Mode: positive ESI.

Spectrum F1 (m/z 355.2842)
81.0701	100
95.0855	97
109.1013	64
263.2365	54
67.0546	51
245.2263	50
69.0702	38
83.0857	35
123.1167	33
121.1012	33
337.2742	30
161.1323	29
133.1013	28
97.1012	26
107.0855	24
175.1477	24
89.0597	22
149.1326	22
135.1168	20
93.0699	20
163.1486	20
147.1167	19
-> Ion C21H39O4+, likely [M+H]+ of C21H38O4; structure open. (p = 0.97). It comes off at 7.2 min.
Annotated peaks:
m/z 67.0546 C5H7+
m/z 69.0702 C5H9+
m/z 81.0701 C6H9+
m/z 83.0857 C6H11+
m/z 93.0699 C7H9+
m/z 95.0855 C7H11+
m/z 97.1012 C7H13+
m/z 107.0855 C8H11+
m/z 109.1013 C8H13+
m/z 121.1012 C9H13+
m/z 123.1167 C9H15+
m/z 135.1168 C10H15+
m/z 147.1167 C11H15+
m/z 149.1326 C11H17+
m/z 161.1323 C12H17+ (loss of C9H22O4)
m/z 163.1486 C12H19+ (loss of C9H20O4)
m/z 175.1477 C13H19+ (loss of C8H20O4)
m/z 245.2263 C18H29+ (loss of C3H10O4)
m/z 263.2365 C18H31O+ (loss of C3H8O3)
m/z 337.2742 C21H37O3+ (loss of H2O)

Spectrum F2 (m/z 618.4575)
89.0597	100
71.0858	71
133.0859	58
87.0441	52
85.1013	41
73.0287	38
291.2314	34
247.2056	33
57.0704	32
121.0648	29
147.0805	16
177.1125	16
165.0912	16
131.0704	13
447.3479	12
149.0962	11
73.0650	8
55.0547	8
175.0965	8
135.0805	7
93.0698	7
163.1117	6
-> Ion formula probably C33H64NO9+. (p = 0.60). It comes off at 7.2 min.
Annotated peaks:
m/z 55.0547 C4H7+
m/z 57.0704 C4H9+
m/z 71.0858 C5H11+
m/z 73.0287 C3H5O2+
m/z 73.0650 C4H9O+
m/z 85.1013 C6H13+
m/z 87.0441 C4H7O2+
m/z 93.0698 C7H9+
m/z 121.0648 C8H9O+
m/z 131.0704 C6H11O3+
m/z 135.0805 C9H11O+
m/z 147.0805 C10H11O+
m/z 149.0962 C10H13O+
m/z 163.1117 C11H15O+
m/z 165.0912 C10H13O2+
m/z 175.0965 C8H15O4+
m/z 247.2056 C17H27O+
m/z 291.2314 C19H31O2+

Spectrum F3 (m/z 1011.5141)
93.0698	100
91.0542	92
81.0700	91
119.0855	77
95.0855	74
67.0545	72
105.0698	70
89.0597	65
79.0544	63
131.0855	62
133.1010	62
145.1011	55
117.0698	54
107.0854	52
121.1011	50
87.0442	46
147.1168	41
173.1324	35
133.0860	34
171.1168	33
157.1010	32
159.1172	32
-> Ion formula probably C49H80NaO20+. Another ion of the same compound would help confirm this. (p = 0.58). It comes off at 7.2 min.
Annotated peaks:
m/z 67.0545 C5H7+
m/z 79.0544 C6H7+
m/z 81.0700 C6H9+
m/z 87.0442 C4H7O2+
m/z 89.0597 C4H9O2+
m/z 91.0542 C7H7+
m/z 93.0698 C7H9+
m/z 95.0855 C7H11+
m/z 105.0698 C8H9+
m/z 107.0854 C8H11+
m/z 117.0698 C9H9+
m/z 119.0855 C9H11+
m/z 121.1011 C9H13+
m/z 131.0855 C10H11+
m/z 145.1011 C11H13+
m/z 147.1168 C11H15+
m/z 157.1010 C12H13+
m/z 159.1172 C12H15+
m/z 171.1168 C13H15+
m/z 173.1324 C13H17+

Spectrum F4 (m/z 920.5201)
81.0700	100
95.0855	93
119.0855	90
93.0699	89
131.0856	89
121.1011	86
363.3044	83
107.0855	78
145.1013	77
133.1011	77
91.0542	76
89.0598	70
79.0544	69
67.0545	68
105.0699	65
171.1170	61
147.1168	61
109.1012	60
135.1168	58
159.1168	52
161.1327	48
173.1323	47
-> Ion formula probably C45H78NO18+. (p = 0.56). It comes off at 7.2 min.
Annotated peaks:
m/z 67.0545 C5H7+
m/z 79.0544 C6H7+
m/z 81.0700 C6H9+
m/z 89.0598 C4H9O2+
m/z 91.0542 C7H7+
m/z 93.0699 C7H9+
m/z 95.0855 C7H11+
m/z 105.0699 C8H9+
m/z 107.0855 C8H11+
m/z 109.1012 C8H13+
m/z 119.0855 C9H11+
m/z 121.1011 C9H13+
m/z 131.0856 C10H11+
m/z 135.1168 C10H15+
m/z 145.1013 C11H13+
m/z 147.1168 C11H15+
m/z 159.1168 C12H15+
m/z 161.1327 C12H17+
m/z 171.1170 C13H15+
m/z 173.1323 C13H17+
m/z 363.3044 C27H39+

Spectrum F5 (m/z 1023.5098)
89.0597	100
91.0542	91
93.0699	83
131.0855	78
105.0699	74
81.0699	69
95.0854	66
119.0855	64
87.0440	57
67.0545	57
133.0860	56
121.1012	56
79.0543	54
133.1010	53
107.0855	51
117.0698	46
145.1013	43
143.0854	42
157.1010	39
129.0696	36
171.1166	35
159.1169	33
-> Low-mass fragments fit 171.1166 C13H15+, 159.1169 C12H15+, 157.1010 C12H13+, 145.1013 C11H13+, 143.0854 C11H11+, 131.0855 C10H11+, 129.0696 C10H9+, 121.1012 C9H13+, 119.0855 C9H11+, 117.0698 C9H9+, 107.0855 C8H11+, 105.0699 C8H9+, 95.0854 C7H11+, 93.0699 C7H9+, 91.0542 C7H7+, 89.0597 C4H9O2+, 87.0440 C4H7O2+, 81.0699 C6H9+, 79.0543 C6H7+, 67.0545 C5H7+. Possible markers: 91.0542 (benzyl or tropylium), 89.0597 (polyethylene glycol unit). It comes off at 7.2 min.

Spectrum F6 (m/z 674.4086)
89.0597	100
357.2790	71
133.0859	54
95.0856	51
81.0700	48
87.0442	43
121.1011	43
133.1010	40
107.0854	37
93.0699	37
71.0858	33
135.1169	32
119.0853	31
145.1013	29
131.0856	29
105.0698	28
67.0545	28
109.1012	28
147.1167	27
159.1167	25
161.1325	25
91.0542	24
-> Low-mass fragments fit 161.1325 C12H17+, 159.1167 C12H15+, 147.1167 C11H15+, 145.1013 C11H13+, 135.1169 C10H15+, 131.0856 C10H11+, 121.1011 C9H13+, 119.0853 C9H11+, 109.1012 C8H13+, 107.0854 C8H11+, 105.0698 C8H9+, 95.0856 C7H11+, 93.0699 C7H9+, 91.0542 C7H7+, 89.0597 C4H9O2+, 87.0442 C4H7O2+, 81.0700 C6H9+, 71.0858 C5H11+, 67.0545 C5H7+. Possible markers: 91.0542 (benzyl or tropylium), 89.0597 (polyethylene glycol unit). Formula candidates: C34H60NO12+, score 0.26. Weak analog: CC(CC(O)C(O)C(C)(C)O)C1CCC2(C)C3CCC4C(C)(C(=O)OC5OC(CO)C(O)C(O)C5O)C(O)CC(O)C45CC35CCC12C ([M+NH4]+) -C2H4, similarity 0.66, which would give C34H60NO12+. It comes off at 7.2 min.

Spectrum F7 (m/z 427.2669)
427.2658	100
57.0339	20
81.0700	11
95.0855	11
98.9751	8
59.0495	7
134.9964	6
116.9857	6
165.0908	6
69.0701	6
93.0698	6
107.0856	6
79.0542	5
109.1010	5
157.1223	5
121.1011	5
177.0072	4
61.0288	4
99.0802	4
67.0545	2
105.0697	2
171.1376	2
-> Ion formula probably C21H40NaO7+. Another ion of the same compound would help confirm this. (p = 0.64). It comes off at 7.2 min.
Annotated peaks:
m/z 57.0339 C3H5O+
m/z 59.0495 C3H7O+
m/z 61.0288 C2H5O2+
m/z 67.0545 C5H7+
m/z 69.0701 C5H9+
m/z 79.0542 C6H7+
m/z 81.0700 C6H9+
m/z 93.0698 C7H9+
m/z 95.0855 C7H11+
m/z 99.0802 C6H11O+
m/z 105.0697 C8H9+
m/z 107.0856 C8H11+
m/z 109.1010 C8H13+
m/z 121.1011 C9H13+
m/z 157.1223 C9H17O2+
m/z 165.0908 C10H13O2+
m/z 171.1376 C10H19O2+
m/z 427.2658 precursor

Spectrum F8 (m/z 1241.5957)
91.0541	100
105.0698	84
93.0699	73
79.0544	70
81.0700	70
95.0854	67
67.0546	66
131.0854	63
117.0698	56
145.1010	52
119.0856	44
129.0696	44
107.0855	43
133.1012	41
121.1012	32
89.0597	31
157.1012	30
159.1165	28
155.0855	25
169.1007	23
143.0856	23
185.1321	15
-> Low-mass fragments fit 169.1007 C13H13+, 159.1165 C12H15+, 157.1012 C12H13+, 155.0855 C12H11+, 145.1010 C11H13+, 143.0856 C11H11+, 131.0854 C10H11+, 129.0696 C10H9+, 121.1012 C9H13+, 119.0856 C9H11+, 117.0698 C9H9+, 107.0855 C8H11+, 105.0698 C8H9+, 95.0854 C7H11+, 93.0699 C7H9+, 91.0541 C7H7+, 89.0597 C4H9O2+, 81.0700 C6H9+, 79.0544 C6H7+, 67.0546 C5H7+. Possible markers: 91.0541 (benzyl or tropylium), 89.0597 (polyethylene glycol unit). It comes off at 7.2 min.

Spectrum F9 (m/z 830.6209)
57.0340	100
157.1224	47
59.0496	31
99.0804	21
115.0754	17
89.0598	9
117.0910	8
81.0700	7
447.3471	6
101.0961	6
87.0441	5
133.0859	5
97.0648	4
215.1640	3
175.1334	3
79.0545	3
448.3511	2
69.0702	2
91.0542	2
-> Ion formula probably C42H88NO14+. (p = 0.56). It comes off at 7.2 min.
Candidates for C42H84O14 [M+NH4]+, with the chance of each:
C=CCOCC(C)OCC(C)OCC(C)OCC(C)OCC(C)OCC(C)OCC(C)OCC(C)OCC(C)OCC(C)OCC(C)OCC(C)OCC(C)O (in silico) (0.08)
C=CCOC(C)COC(C)COC(C)COC(C)COC(C)COC(C)COC(C)COC(C)COC(C)COC(C)COC(C)COC(C)COC(C)CO (in silico) (0.05)
not listed (0.87)
Annotated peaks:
m/z 57.0340 C3H5O+
m/z 59.0496 C3H7O+
m/z 81.0700 C6H9+
m/z 87.0441 C4H7O2+
m/z 89.0598 C4H9O2+
m/z 97.0648 C6H9O+
m/z 99.0804 C6H11O+
m/z 101.0961 C6H13O+
m/z 115.0754 C6H11O2+
m/z 117.0910 C6H13O2+
m/z 157.1224 C9H17O2+
m/z 447.3471 C28H47O4+

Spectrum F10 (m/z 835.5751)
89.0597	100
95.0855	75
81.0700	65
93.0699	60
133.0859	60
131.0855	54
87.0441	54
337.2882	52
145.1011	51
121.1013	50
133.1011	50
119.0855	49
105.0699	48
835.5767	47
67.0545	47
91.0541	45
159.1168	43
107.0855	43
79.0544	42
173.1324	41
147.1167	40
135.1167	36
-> Low-mass fragments fit 173.1324 C13H17+, 159.1168 C12H15+, 147.1167 C11H15+, 145.1011 C11H13+, 135.1167 C10H15+, 131.0855 C10H11+, 121.1013 C9H13+, 119.0855 C9H11+, 107.0855 C8H11+, 105.0699 C8H9+, 95.0855 C7H11+, 93.0699 C7H9+, 91.0541 C7H7+, 89.0597 C4H9O2+, 87.0441 C4H7O2+, 81.0700 C6H9+, 79.0544 C6H7+, 67.0545 C5H7+. Possible markers: 91.0541 (benzyl or tropylium), 89.0597 (polyethylene glycol unit). It comes off at 7.2 min.

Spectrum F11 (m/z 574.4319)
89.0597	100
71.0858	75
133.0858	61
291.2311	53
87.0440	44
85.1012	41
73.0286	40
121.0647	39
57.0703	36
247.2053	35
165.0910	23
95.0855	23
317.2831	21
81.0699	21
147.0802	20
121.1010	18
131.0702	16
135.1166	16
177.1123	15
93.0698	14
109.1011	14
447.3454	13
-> Ion C31H60NO8+, likely [M+NH4]+ of C31H56O8; structure open. (p = 0.76). It comes off at 7.2 min.
Candidates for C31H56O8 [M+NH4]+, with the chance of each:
CCCCCCCCCc1ccc(OCCOCCOCCOCCOCCOCCOCCOCC)cc1 (0.11)
CCCCCCCCCCCc1ccc(OCCOCCOCCOCCOCCOCCOCCO)cc1 (in silico) (0.05)
not listed (0.84)
Annotated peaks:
m/z 57.0703 C4H9+
m/z 71.0858 C5H11+
m/z 73.0286 C3H5O2+
m/z 81.0699 C6H9+
m/z 85.1012 C6H13+
m/z 87.0440 C4H7O2+
m/z 93.0698 C7H9+
m/z 95.0855 C7H11+
m/z 109.1011 C8H13+
m/z 121.0647 C8H9O+
m/z 121.1010 C9H13+
m/z 131.0702 C6H11O3+
m/z 135.1166 C10H15+
m/z 147.0802 C10H11O+
m/z 165.0910 C10H13O2+
m/z 247.2053 C17H27O+
m/z 291.2311 C19H31O2+
m/z 447.3454 C28H47O4+ (loss of C3H13NO4)

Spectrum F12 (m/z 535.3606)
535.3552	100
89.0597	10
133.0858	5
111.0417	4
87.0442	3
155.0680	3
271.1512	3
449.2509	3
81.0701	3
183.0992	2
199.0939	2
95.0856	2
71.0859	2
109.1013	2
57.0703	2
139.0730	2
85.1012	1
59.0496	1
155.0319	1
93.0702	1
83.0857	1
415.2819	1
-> Low-mass fragments fit 109.1013 C8H13+, 95.0856 C7H11+, 93.0702 C7H9+, 89.0597 C4H9O2+, 87.0442 C4H7O2+, 85.1012 C6H13+, 83.0857 C6H11+, 81.0701 C6H9+, 71.0859 C5H11+, 59.0496 C3H7O+, 57.0703 C4H9+. Possible markers: 89.0597 (polyethylene glycol unit). Formula candidates: C29H52NaO7+, score 0.23. It comes off at 7.2 min.

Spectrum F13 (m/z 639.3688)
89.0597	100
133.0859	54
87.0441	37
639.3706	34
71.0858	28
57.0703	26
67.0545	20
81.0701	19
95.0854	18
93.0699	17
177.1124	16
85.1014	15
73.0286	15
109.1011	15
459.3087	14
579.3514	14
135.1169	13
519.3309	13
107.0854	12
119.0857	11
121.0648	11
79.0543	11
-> Low-mass fragments fit 135.1169 C10H15+, 121.0648 C8H9O+, 119.0857 C9H11+, 109.1011 C8H13+, 107.0854 C8H11+, 95.0854 C7H11+, 93.0699 C7H9+, 89.0597 C4H9O2+, 87.0441 C4H7O2+, 85.1014 C6H13+, 81.0701 C6H9+, 79.0543 C6H7+, 73.0286 C3H5O2+, 71.0858 C5H11+, 67.0545 C5H7+, 57.0703 C4H9+. Possible markers: 89.0597 (polyethylene glycol unit). Formula candidates: C32H56NaO11+, score 0.13. It comes off at 7.3 min.

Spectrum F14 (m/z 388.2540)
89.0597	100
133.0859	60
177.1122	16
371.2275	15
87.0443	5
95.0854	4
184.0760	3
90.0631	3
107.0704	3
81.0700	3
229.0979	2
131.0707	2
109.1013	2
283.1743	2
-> Likely Octaethylene glycol, OCCOCCOCCOCCOCCOCCOCCOCCO (C16H34O9, [M+NH4]+). Class: Organooxygen compounds. (p = 0.89). It comes off at 7.3 min.
Candidates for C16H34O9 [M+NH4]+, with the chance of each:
Octaethylene glycol, OCCOCCOCCOCCOCCOCCOCCOCCO (0.89)
not listed (0.11)
Annotated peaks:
m/z 87.0443 C4H7O2+
m/z 89.0597 C4H9O2+ (*CCOCCO)
m/z 95.0854 C7H11+
m/z 177.1122 C8H17O4+ (*CCOCCOCCOCCO)
m/z 371.2275 C16H35O9+ (loss of NH3)

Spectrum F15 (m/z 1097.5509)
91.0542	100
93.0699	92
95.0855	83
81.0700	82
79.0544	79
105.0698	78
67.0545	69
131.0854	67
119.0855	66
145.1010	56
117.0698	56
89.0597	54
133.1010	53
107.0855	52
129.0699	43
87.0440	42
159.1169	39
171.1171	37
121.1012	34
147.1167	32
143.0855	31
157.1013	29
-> Low-mass fragments fit 171.1171 C13H15+, 159.1169 C12H15+, 157.1013 C12H13+, 147.1167 C11H15+, 145.1010 C11H13+, 143.0855 C11H11+, 131.0854 C10H11+, 129.0699 C10H9+, 121.1012 C9H13+, 119.0855 C9H11+, 117.0698 C9H9+, 107.0855 C8H11+, 105.0698 C8H9+, 95.0855 C7H11+, 93.0699 C7H9+, 91.0542 C7H7+, 89.0597 C4H9O2+, 87.0440 C4H7O2+, 81.0700 C6H9+, 79.0544 C6H7+, 67.0545 C5H7+. Possible markers: 91.0542 (benzyl or tropylium), 89.0597 (polyethylene glycol unit). It comes off at 7.3 min.

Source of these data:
Source: Homo sapiens
Instrument: Q Exactive
Study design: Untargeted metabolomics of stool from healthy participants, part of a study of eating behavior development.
Extract: ethanol-water (9:1)
Material: stool
Method: C18 RP-UHPLC, Q Exactive, positive mode
Clinical group: healthy
Title: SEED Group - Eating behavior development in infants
Keywords: Metabolomics
